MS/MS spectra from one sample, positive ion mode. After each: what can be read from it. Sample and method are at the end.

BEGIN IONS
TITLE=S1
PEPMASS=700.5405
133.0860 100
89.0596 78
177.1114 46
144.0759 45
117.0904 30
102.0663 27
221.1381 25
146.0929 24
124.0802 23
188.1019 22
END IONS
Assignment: Low-mass fragments fit 89.0596 C4H9O2+. Commonly read as 89.0596 (polyethylene glycol unit), though other structures fit. No formula scored well. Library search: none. Retention time: 7.4 min.

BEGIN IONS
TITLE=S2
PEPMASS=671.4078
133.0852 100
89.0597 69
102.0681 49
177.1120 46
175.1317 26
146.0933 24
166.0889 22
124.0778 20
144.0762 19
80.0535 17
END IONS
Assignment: Tentative composition C35H55N6O7+. This spectrum alone may not be enough to confirm it. Retention time: 6.7 min.
Peaks: 175.1317 C9H19O3+ | 144.0762 C5H10N3O2+
Candidates for C35H54N6O7 [M+H]+, with the chance of each: CC(C)CC(NC(=O)C(Cc1ccccc1)NC(=O)C1CCCN1C(=O)C1CCCN1C(=O)C(NC(=O)C(N)C(C)C)C(C)C)C(=O)O 13% | none of these 87%

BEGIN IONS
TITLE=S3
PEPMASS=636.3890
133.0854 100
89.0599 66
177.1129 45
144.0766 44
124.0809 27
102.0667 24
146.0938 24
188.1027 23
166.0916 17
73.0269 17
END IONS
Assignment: Low-mass fragments fit 89.0599 C4H9O2+, 73.0269 C3H5O2+. Commonly read as 89.0599 (polyethylene glycol unit), though other structures fit. No formula scored well. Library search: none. Retention time: 6.2 min.

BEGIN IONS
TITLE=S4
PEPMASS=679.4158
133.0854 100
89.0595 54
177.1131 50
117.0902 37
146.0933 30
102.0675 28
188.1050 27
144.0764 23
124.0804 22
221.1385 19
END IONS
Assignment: Likely HO-PEG15-OH, OCCOCCOCCOCCOCCOCCOCCOCCOCCOCCOCCOCCOCCOCCOCCO (C30H62O16, [M+H]+). Retention time: 6.7 min.
Peaks: 221.1385 C10H21O5+ | 177.1131 C8H17O4+ | 133.0854 C6H13O3+ | 117.0902 C6H13O2+ | 89.0595 C4H9O2+
Candidates for C30H62O16 [M+H]+, with the chance of each: HO-PEG15-OH, OCCOCCOCCOCCOCCOCCOCCOCCOCCOCCOCCOCCOCCOCCOCCO 78% | none of these 22%

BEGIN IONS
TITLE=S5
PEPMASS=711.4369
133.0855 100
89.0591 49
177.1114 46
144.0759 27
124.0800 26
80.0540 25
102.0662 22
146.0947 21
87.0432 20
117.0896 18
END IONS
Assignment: Low-mass fragments fit 89.0591 C4H9O2+, 87.0432 C4H7O2+. Commonly read as 89.0591 (polyethylene glycol unit), though other structures fit. No formula scored well. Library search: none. Retention time: 6.1 min.

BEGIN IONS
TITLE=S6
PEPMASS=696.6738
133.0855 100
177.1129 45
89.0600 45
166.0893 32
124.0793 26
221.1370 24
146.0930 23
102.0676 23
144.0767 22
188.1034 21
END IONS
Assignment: Low-mass fragments fit 89.0600 C4H9O2+. Commonly read as 89.0600 (polyethylene glycol unit), though other structures fit. No formula scored well. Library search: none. Retention time: 6.2 min.

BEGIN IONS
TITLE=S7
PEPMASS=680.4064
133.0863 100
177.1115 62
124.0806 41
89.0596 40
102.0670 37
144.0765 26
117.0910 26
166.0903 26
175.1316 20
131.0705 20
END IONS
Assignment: Low-mass fragments fit 89.0596 C4H9O2+. Commonly read as 89.0596 (polyethylene glycol unit), though other structures fit. No formula scored well. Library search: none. Retention time: 6.3 min.

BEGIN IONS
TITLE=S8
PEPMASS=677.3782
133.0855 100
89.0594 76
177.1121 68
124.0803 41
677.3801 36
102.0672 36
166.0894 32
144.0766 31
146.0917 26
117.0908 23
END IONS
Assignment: Low-mass fragments fit 89.0594 C4H9O2+. Commonly read as 89.0594 (polyethylene glycol unit), though other structures fit. No formula scored well. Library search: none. Retention time: 6.3 min.

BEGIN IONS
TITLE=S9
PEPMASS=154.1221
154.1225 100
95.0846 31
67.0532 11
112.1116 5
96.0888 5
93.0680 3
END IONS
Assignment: Likely Gabapentin-lactam, O=C1CC2(CCCCC2)CN1 (C9H15NO, [M+H]+). Retention time: 6.7 min.
Peaks: 154.1225 precursor | 112.1116 C7H14N+ loss of C2H2O | 95.0846 C7H11+ loss of C2H5NO | 93.0680 C7H9+ loss of C2H7NO | 67.0532 C5H7+ loss of C4H9NO
Candidates for C9H15NO [M+H]+, with the chance of each: Gabapentin-lactam, O=C1CC2(CCCCC2)CN1 72% | 6-methyl-1,3,3a,4,5,6,7,7a-octahydroindol-2-one, CC1CCC2CC(=O)NC2C1 3% | none of these 25%

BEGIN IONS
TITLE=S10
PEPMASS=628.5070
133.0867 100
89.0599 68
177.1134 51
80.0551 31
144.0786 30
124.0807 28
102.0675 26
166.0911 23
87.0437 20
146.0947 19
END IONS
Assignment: Low-mass fragments fit 89.0599 C4H9O2+, 87.0437 C4H7O2+. Commonly read as 89.0599 (polyethylene glycol unit), though other structures fit. No formula scored well. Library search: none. Retention time: 5.2 min.

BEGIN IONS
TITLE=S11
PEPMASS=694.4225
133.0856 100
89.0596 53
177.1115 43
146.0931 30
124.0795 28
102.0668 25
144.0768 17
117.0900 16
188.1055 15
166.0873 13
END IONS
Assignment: Low-mass fragments fit 89.0596 C4H9O2+. Commonly read as 89.0596 (polyethylene glycol unit), though other structures fit. No formula scored well. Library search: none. Retention time: 6.3 min.

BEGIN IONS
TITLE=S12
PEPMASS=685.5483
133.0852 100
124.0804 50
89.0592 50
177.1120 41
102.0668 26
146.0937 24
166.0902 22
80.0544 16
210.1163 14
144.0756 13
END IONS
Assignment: Low-mass fragments fit 89.0592 C4H9O2+. Commonly read as 89.0592 (polyethylene glycol unit), though other structures fit. No formula scored well. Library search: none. Retention time: 5.9 min.

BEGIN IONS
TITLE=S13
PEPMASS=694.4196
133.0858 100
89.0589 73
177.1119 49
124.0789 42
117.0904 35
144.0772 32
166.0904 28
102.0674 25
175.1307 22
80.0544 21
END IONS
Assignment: Low-mass fragments fit 89.0589 C4H9O2+. Commonly read as 89.0589 (polyethylene glycol unit), though other structures fit. No formula scored well. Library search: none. Retention time: 7.4 min.

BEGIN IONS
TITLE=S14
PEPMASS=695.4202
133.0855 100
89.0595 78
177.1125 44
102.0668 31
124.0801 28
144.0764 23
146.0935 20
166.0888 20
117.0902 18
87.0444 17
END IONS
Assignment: Low-mass fragments fit 89.0595 C4H9O2+, 87.0444 C4H7O2+. Commonly read as 89.0595 (polyethylene glycol unit), though other structures fit. No formula scored well. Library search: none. Retention time: 6.1 min.

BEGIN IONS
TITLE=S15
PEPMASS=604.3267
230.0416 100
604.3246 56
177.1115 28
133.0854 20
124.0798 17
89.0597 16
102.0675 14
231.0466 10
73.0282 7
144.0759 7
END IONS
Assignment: Low-mass fragments fit 89.0597 C4H9O2+, 73.0282 C3H5O2+. Commonly read as 89.0597 (polyethylene glycol unit), though other structures fit. No formula scored well. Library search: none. Retention time: 6.4 min.

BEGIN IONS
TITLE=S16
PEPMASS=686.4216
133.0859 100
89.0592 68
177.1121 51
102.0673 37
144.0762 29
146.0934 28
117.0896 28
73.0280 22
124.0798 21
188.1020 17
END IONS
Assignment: Low-mass fragments fit 89.0592 C4H9O2+, 73.0280 C3H5O2+. Commonly read as 89.0592 (polyethylene glycol unit), though other structures fit. No formula scored well. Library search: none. Retention time: 6.7 min.

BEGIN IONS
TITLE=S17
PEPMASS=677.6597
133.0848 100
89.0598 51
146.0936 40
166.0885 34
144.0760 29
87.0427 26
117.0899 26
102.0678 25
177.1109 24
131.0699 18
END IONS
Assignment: Low-mass fragments fit 89.0598 C4H9O2+, 87.0427 C4H7O2+. Commonly read as 89.0598 (polyethylene glycol unit), though other structures fit. No formula scored well. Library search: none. Retention time: 7.6 min.

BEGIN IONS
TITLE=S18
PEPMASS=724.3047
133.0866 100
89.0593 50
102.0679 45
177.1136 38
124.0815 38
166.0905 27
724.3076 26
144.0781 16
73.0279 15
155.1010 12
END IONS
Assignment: Low-mass fragments fit 89.0593 C4H9O2+, 73.0279 C3H5O2+. Commonly read as 89.0593 (polyethylene glycol unit), though other structures fit. No formula scored well. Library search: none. Retention time: 5.4 min.

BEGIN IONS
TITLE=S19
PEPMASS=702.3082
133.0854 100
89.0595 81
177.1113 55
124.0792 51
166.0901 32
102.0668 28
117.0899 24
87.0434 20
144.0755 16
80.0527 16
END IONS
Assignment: Low-mass fragments fit 89.0595 C4H9O2+, 87.0434 C4H7O2+. Commonly read as 89.0595 (polyethylene glycol unit), though other structures fit. No formula scored well. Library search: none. Retention time: 6.3 min.

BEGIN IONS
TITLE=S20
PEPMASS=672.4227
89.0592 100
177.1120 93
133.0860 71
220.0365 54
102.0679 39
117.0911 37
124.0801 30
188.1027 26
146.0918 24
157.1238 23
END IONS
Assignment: Low-mass fragments fit 89.0592 C4H9O2+. Commonly read as 89.0592 (polyethylene glycol unit), though other structures fit. No formula scored well. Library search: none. Retention time: 7.3 min.

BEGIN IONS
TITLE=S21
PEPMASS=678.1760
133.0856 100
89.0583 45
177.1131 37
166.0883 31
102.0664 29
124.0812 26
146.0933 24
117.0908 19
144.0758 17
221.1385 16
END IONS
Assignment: Low-mass fragments fit 89.0583 C4H9O2+. Commonly read as 89.0583 (polyethylene glycol unit), though other structures fit. No formula scored well. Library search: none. Retention time: 6.3 min.

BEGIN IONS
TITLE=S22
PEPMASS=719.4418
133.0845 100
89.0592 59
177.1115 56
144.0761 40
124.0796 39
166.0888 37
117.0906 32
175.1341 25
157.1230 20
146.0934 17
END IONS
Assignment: Low-mass fragments fit 157.1230 C9H17O2+, 89.0592 C4H9O2+. Commonly read as 89.0592 (polyethylene glycol unit), though other structures fit. No formula scored well. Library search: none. Retention time: 7.7 min.

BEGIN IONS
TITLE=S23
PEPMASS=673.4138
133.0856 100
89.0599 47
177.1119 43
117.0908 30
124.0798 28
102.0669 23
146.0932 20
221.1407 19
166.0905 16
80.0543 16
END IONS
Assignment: Low-mass fragments fit 89.0599 C4H9O2+. Commonly read as 89.0599 (polyethylene glycol unit), though other structures fit. No formula scored well. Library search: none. Retention time: 6.3 min.

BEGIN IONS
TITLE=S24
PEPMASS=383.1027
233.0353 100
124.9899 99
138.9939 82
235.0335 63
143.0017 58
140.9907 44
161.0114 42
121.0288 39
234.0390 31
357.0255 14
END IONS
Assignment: The ion is C20H21ClNaO4+. This ion alone may not settle the call. Some main peaks are unassigned, so the spectrum may be mixed. Retention time: 7.1 min.

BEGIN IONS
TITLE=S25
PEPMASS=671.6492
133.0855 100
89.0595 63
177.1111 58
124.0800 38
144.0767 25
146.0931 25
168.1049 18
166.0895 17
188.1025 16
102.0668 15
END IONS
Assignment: Low-mass fragments fit 89.0595 C4H9O2+. Commonly read as 89.0595 (polyethylene glycol unit), though other structures fit. No formula scored well. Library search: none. Retention time: 6.1 min.

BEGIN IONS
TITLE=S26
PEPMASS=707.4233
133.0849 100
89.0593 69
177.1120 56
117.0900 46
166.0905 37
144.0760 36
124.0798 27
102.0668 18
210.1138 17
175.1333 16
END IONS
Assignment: Low-mass fragments fit 89.0593 C4H9O2+. Commonly read as 89.0593 (polyethylene glycol unit), though other structures fit. No formula scored well. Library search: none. Retention time: 7.6 min.

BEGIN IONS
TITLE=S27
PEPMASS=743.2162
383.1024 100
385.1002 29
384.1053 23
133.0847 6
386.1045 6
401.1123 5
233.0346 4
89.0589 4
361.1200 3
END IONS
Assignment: Likely Fenofibrate, CC(C)OC(=O)C(C)(C)Oc1ccc(C(=O)c2ccc(Cl)cc2)cc1 (C20H21ClO4, [2M+Na]+). Class: Benzene and substituted derivatives. This ion alone may not settle the call. Retention time: 7.1 min.

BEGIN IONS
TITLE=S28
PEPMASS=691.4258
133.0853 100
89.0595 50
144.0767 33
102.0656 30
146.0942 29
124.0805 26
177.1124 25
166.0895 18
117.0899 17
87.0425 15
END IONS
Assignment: Low-mass fragments fit 89.0595 C4H9O2+, 87.0425 C4H7O2+. Commonly read as 89.0595 (polyethylene glycol unit), though other structures fit. No formula scored well. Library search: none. Retention time: 6.4 min.

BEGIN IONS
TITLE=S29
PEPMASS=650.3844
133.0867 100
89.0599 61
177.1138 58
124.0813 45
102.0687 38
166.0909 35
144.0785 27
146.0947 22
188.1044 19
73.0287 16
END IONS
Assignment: Low-mass fragments fit 89.0599 C4H9O2+, 73.0287 C3H5O2+. Commonly read as 89.0599 (polyethylene glycol unit), though other structures fit. No formula scored well. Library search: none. Retention time: 5.2 min.

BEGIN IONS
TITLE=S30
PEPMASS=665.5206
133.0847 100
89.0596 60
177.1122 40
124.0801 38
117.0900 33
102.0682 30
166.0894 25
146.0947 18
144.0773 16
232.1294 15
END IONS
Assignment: Tentative composition C36H73O10+. Retention time: 6.7 min.
Peaks: 117.0900 C6H13O2+
Candidates for C36H74O11 [M+H-H2O]+, with the chance of each: CCCCCCCCCCCCCCCCOCCOCCOCCOCCOCCOCCOCCOCCOCCOCCO 35% | none of these 65%

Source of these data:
Source: Homo sapiens
MS platform: maXis
Study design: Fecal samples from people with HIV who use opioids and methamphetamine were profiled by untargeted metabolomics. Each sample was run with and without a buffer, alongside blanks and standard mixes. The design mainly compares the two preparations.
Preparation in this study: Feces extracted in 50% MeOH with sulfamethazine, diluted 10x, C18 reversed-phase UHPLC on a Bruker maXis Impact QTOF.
Run details: method: C18 RP-UHPLC, Bruker maXis Impact; treatment: no buffer; material: feces; clinical group: HIV infection with opioid and methamphetamine addiction; extract: 50% methanol
Data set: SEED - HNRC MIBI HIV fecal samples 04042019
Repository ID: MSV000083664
